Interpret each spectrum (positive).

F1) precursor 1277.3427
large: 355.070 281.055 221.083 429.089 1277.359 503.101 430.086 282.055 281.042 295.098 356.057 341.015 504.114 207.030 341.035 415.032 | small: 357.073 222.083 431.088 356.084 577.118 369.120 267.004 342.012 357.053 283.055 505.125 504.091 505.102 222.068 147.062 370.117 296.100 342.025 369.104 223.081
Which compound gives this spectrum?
Reads as siloxane background ion. Estimated probability 0.95. RT 8.8 min. Collision energy 20.

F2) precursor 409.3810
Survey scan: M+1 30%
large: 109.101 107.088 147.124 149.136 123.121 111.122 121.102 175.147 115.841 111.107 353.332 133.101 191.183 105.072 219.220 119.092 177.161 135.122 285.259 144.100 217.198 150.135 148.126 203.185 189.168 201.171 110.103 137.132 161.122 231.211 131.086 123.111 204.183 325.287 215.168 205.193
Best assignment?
Best ion formula, uncertain: C30H49+. Much of the strong signal is not assigned to this ion. RT 8.7 min. Collision energy 20.

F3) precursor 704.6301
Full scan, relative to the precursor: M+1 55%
large: 191.189 409.374 410.385 109.103 [C8H13+] 203.178 [C15H23+] 107.089 177.164 [C13H21+] 161.133 [C12H17+] 205.200 163.153 189.165 [C14H21+] 149.128 285.258 [C21H33+] 121.103 137.136 121.097 217.199 409.401 [C27H53O2+] 175.154 111.118 [C8H15+] 243.218 162.134 149.136 229.188 105.069 [C8H9+] 218.202 311.263 | small: 136.125 285.242 188.150 123.122 135.117 [C10H15+] 315.301 [C23H39+] 245.233 381.342 162.143
What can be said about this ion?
Ion formula C48H82NO2+; adduct and structure open. This scan alone may not settle the call. Estimated probability 0.91. RT 8.7 min. Collision energy 20.

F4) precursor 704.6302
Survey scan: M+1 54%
large: 409.371 409.391 203.180 [C15H23+] 191.180 [C14H23+] 163.149 [C12H19+] 311.267 410.378 [C29H48N+] 109.099 [C8H13+] 149.134 [C11H17+] 123.118 [C9H15+] 147.117 [C11H15+] 177.168 271.240 [C20H31+] 217.195 [C16H25+] 135.115 [C10H15+] 107.083 135.122 255.215 192.186 133.103 [C10H13+] 339.297 205.198 409.415 192.178 123.111 245.213 187.150 [C14H19+] 137.135 219.216 231.210 [C17H27+] | small: 177.158 217.210 105.074 151.146 175.150 111.114
Best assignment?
Ion formula C48H82NO2+; adduct and structure open. This scan alone may not settle the call. Estimated probability 0.91. RT 8.7 min. Collision energy 20.

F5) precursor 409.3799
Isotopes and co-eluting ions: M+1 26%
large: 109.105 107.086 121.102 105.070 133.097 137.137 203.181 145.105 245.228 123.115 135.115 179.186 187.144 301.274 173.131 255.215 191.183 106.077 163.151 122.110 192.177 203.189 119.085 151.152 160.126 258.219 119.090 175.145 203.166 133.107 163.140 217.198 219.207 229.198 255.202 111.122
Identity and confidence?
Best ion formula, uncertain: C30H49+. Much of the strong signal is not assigned to this ion. RT 8.7 min. Collision energy 20.

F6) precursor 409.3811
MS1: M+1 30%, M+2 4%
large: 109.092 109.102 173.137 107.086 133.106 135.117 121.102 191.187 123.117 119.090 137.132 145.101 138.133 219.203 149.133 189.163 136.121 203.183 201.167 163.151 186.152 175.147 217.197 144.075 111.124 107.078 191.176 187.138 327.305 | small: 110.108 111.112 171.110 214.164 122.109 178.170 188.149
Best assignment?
Best ion formula, uncertain: C30H49+. Much of the strong signal is not assigned to this ion. RT 8.7 min. Collision energy 20.

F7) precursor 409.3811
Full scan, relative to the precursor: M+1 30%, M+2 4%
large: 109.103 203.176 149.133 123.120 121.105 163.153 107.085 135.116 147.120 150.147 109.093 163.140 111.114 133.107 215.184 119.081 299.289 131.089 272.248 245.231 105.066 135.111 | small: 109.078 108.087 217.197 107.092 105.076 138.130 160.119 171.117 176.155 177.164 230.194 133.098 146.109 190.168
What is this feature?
Best ion formula, uncertain: C30H49+. Much of the strong signal is not assigned to this ion. RT 8.7 min. Collision energy 20.

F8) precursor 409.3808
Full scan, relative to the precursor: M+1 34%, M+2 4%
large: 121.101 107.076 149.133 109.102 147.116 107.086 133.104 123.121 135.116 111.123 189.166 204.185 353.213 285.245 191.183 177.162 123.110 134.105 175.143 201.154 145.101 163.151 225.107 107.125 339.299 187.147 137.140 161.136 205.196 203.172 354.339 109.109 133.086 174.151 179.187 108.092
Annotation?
Best ion formula, uncertain: C30H49+. Much of the strong signal is not assigned to this ion. RT 8.7 min. Collision energy 20.

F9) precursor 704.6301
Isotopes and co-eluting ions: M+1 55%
large: 409.381 [C30H49+] 121.100 410.387 191.167 230.191 [C16H24N+] 135.120 217.200 177.163 [C13H21+] 203.184 109.102 [C8H13+] 203.172 191.181 [C14H23+] 219.216 205.193 [C15H25+] 107.088 147.117 [C11H15+] 163.144 189.164 [C14H21+] 218.195 175.149 [C13H19+] 175.158 109.108 119.091 123.115 [C9H15+] 150.133 165.163 [C12H21+] 107.099 123.124 215.188 299.263 | small: 161.132 [C12H17+] 231.209 [C17H27+] 137.137 229.199 343.053 149.141
Which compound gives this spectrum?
Best ion formula, uncertain: C48H82NO2+. Estimated probability 0.57. RT 8.7 min. Collision energy 20.

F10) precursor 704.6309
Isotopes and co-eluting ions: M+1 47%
large: 409.379 [C30H49+] 203.178 [C15H23+] 149.131 [C11H17+] 409.396 147.119 107.087 [C8H11+] 191.180 [C14H23+] 205.199 203.186 109.102 [C8H13+] 218.197 177.166 327.297 591.512 [C41H67O2+] 189.168 410.389 123.121 217.194 [C16H25+] 204.183 219.213 [C16H27+] 411.369 271.241 [C20H31+] 121.105 135.123 231.212 [C17H27+] 135.115 217.206 518.207 109.111 367.326 161.132 [C12H17+] 193.199 173.133 [C13H17+] 201.171 205.185 163.153
What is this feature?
Best ion formula, uncertain: C48H82NO2+. Estimated probability 0.56. RT 8.7 min. Collision energy 20.

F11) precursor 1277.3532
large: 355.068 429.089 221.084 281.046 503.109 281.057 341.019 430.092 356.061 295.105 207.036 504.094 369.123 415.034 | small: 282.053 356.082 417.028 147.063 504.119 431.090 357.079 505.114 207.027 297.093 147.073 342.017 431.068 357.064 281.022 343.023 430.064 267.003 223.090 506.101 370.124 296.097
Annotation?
Reads as siloxane background ion. Estimated probability 0.95. RT 8.7 min. Collision energy 20.

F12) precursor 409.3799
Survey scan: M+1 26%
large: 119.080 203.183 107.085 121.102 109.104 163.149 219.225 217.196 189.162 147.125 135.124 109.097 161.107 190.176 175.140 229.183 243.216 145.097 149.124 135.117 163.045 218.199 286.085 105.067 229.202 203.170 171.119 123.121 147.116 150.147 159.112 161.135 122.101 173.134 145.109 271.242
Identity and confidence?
Best ion formula, uncertain: C30H49+. Much of the strong signal is not assigned to this ion. RT 8.7 min. Collision energy 20.

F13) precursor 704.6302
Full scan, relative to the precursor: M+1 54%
large: 203.180 [C15H23+] 409.372 409.387 [C30H49+] 109.104 191.184 149.137 135.119 121.099 410.378 [C29H48N+] 205.199 177.170 163.146 123.117 [C9H15+] 189.165 [C14H21+] 204.178 147.118 [C11H15+] 271.244 [C20H31+] 219.215 107.091 217.200 119.092 231.211 [C17H27+] 135.108 136.113 409.657 107.083 161.141 137.134 [C10H17+] 299.285 | small: 217.191 205.188 133.099 245.228 [C18H29+] 189.176 233.231 353.335
What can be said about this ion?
Ion formula C48H82NO2+; adduct and structure open. This scan alone may not settle the call. Estimated probability 0.91. RT 8.7 min. Collision energy 20.

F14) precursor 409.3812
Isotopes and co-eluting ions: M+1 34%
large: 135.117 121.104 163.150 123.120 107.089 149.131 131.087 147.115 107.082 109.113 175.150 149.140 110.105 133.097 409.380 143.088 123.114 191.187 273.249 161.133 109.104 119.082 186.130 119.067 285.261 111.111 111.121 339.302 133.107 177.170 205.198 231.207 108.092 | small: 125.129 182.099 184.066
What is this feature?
Best ion formula, uncertain: C30H49+. Much of the strong signal is not assigned to this ion. RT 8.7 min. Collision energy 20.

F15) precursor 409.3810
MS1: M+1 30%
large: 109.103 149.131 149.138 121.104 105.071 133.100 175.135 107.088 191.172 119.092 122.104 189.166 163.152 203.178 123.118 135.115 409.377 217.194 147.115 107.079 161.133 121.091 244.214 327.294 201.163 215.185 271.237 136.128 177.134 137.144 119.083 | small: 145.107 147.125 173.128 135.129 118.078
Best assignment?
Best ion formula, uncertain: C30H49+. Much of the strong signal is not assigned to this ion. RT 8.7 min. Collision energy 20.

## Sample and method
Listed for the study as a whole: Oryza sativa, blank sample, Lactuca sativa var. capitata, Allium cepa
Instrument: Waters Xevo G2 Q-Tof
Run details: growth med: soil (promix and vermiculite); tissue: leaf, stem; organism: Allium tuberosum
Study: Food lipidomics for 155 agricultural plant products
